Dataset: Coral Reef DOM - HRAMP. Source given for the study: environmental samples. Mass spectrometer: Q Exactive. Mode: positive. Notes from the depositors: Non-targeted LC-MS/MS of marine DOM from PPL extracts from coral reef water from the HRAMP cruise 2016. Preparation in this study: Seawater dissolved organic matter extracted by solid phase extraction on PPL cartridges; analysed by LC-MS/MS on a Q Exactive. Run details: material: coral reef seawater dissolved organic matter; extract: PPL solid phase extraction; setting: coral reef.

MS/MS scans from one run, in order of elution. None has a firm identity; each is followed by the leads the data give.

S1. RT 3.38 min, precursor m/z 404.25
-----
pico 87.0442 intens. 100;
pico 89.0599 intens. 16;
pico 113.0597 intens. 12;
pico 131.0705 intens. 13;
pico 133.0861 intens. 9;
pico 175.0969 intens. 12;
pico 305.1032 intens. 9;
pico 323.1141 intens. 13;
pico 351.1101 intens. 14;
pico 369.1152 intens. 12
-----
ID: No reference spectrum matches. No formula scored well. By mass alone: 133.0861 C6H13O3+, 131.0705 C6H11O3+, 113.0597 C6H9O2+, 89.0599 C4H9O2+, 87.0442 C4H7O2+. Often a marker: 89.0599 (polyethylene glycol unit); isomers are possible.

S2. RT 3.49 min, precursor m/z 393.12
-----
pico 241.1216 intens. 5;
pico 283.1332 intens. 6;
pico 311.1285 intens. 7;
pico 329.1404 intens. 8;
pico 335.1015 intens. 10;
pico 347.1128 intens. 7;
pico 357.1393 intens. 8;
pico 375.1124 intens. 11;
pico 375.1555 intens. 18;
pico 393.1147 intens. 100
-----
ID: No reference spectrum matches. No formula scored well.

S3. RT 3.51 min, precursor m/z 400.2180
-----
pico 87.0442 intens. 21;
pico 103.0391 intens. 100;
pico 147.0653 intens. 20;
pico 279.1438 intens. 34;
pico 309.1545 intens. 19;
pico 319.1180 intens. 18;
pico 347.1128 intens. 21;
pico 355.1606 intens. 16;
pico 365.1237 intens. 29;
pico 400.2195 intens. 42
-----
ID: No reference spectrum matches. No formula scored well. By mass alone: 103.0391 C4H7O3+, 87.0442 C4H7O2+.

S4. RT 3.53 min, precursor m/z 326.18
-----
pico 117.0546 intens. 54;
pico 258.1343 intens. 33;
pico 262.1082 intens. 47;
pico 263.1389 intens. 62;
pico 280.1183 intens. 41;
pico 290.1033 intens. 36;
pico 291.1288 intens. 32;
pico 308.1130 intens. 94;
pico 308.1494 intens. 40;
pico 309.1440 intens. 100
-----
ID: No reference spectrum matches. No formula scored well. By mass alone: 117.0546 C5H9O3+.

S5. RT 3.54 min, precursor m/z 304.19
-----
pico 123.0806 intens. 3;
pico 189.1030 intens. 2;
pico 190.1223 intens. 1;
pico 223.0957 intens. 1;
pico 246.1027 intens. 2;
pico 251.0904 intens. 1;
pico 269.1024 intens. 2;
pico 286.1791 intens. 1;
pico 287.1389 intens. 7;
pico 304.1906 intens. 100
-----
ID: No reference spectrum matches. No formula scored well. By mass alone: 123.0806 C8H11O+.

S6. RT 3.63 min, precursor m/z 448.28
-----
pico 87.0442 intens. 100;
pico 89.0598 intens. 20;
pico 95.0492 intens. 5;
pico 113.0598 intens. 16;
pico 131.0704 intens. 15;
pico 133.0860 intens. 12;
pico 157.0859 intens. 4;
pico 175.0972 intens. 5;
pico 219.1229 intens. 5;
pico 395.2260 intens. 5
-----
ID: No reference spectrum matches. No formula scored well. By mass alone: 133.0860 C6H13O3+, 131.0704 C6H11O3+, 113.0598 C6H9O2+, 95.0492 C6H7O+, 89.0598 C4H9O2+, 87.0442 C4H7O2+. Often a marker: 89.0598 (polyethylene glycol unit); isomers are possible.

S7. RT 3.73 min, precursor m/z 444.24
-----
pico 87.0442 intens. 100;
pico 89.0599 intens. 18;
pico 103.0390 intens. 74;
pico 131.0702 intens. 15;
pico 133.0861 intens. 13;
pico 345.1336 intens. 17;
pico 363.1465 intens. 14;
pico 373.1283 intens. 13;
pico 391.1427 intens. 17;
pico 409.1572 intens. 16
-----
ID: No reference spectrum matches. No formula scored well. By mass alone: 133.0861 C6H13O3+, 131.0702 C6H11O3+, 103.0390 C4H7O3+, 89.0599 C4H9O2+, 87.0442 C4H7O2+. Often a marker: 89.0599 (polyethylene glycol unit); isomers are possible.

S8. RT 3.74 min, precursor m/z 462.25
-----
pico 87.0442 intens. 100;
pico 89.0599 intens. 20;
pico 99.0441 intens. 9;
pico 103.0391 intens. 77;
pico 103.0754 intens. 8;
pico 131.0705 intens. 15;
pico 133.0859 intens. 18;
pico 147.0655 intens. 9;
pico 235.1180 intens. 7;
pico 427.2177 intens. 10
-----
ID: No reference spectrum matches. No formula scored well. By mass alone: 147.0655 C6H11O4+, 133.0859 C6H13O3+, 131.0705 C6H11O3+, 103.0754 C5H11O2+, 103.0391 C4H7O3+, 99.0441 C5H7O2+, 89.0599 C4H9O2+, 87.0442 C4H7O2+. Often a marker: 133.0859 (polyethylene glycol unit), 89.0599 (polyethylene glycol unit); isomers are possible.

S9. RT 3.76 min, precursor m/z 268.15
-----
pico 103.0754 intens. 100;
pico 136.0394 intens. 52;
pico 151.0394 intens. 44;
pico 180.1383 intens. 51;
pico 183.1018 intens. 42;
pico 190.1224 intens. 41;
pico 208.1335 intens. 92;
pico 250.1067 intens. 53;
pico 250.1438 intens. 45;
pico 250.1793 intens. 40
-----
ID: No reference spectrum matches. No formula scored well. By mass alone: 103.0754 C5H11O2+.

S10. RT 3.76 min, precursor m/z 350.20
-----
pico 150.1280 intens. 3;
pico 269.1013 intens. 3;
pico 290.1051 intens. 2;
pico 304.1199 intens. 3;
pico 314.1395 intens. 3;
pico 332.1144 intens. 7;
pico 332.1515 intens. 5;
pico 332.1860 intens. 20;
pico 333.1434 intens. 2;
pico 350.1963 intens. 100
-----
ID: Likely calcium adduct ion: CaC15H35N2O2Cl+.

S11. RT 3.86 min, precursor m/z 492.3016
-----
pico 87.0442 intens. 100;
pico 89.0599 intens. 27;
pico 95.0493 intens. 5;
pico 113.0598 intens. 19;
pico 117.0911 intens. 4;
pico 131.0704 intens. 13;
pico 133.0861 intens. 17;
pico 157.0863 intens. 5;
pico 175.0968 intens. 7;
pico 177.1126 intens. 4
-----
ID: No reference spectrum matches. No formula scored well. By mass alone: 157.0863 C8H13O3+, 133.0861 C6H13O3+, 131.0704 C6H11O3+, 113.0598 C6H9O2+, 89.0599 C4H9O2+, 87.0442 C4H7O2+. Often a marker: 133.0861 (polyethylene glycol unit), 89.0599 (polyethylene glycol unit); isomers are possible.

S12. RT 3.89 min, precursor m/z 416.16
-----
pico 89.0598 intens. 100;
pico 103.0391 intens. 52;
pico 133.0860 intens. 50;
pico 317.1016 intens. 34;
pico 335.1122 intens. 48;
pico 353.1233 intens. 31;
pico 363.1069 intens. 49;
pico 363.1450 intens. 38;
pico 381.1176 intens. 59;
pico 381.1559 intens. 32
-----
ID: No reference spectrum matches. No formula scored well. By mass alone: 133.0860 C6H13O3+, 103.0391 C4H7O3+, 89.0598 C4H9O2+. Often a marker: 133.0860 (polyethylene glycol unit), 89.0598 (polyethylene glycol unit); isomers are possible.

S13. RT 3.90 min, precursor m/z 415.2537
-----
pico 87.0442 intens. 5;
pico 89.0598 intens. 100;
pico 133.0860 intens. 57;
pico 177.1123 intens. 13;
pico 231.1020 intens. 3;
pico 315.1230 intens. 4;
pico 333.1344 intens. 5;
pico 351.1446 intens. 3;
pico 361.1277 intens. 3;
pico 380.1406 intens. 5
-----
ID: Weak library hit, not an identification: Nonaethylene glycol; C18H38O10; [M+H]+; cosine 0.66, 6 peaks. No formula scored well. By mass alone: 133.0860 C6H13O3+, 89.0598 C4H9O2+, 87.0442 C4H7O2+. Often a marker: 133.0860 (polyethylene glycol unit), 89.0598 (polyethylene glycol unit); isomers are possible.

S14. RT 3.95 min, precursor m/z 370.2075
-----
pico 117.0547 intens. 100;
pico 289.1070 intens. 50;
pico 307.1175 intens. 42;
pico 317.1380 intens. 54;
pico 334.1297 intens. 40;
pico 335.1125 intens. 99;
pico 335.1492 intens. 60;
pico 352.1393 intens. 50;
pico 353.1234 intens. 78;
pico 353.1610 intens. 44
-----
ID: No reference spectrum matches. No formula scored well. By mass alone: 117.0547 C5H9O3+.

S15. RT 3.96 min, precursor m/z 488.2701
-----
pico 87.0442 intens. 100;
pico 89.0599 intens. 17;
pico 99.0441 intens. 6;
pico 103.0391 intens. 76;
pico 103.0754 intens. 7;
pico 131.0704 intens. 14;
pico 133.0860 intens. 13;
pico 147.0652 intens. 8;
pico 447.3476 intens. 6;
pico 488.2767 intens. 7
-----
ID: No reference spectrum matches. No formula scored well. By mass alone: 133.0860 C6H13O3+, 131.0704 C6H11O3+, 103.0754 C5H11O2+, 103.0391 C4H7O3+, 99.0441 C5H7O2+, 89.0599 C4H9O2+, 87.0442 C4H7O2+. Often a marker: 89.0599 (polyethylene glycol unit); isomers are possible.
